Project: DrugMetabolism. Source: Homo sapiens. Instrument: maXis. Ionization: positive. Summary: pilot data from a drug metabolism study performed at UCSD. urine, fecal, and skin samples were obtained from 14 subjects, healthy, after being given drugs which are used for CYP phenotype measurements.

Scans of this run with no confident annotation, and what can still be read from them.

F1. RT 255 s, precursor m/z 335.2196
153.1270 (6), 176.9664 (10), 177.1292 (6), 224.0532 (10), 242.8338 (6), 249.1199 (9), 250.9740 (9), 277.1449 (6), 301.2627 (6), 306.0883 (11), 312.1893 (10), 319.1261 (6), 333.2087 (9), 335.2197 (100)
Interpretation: Best ion formula, uncertain: C18H32NaO4+. This scan alone may not settle the call.

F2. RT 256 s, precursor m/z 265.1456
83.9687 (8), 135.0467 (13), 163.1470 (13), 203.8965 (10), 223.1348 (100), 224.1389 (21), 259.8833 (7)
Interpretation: Composition C15H21O4+; not identified further. This scan alone may not settle the call.

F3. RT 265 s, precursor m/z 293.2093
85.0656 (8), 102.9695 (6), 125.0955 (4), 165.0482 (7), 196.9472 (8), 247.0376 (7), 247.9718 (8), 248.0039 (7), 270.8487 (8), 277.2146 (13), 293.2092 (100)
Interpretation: Best ion formula, uncertain: C18H29O3+. This scan alone may not settle the call.
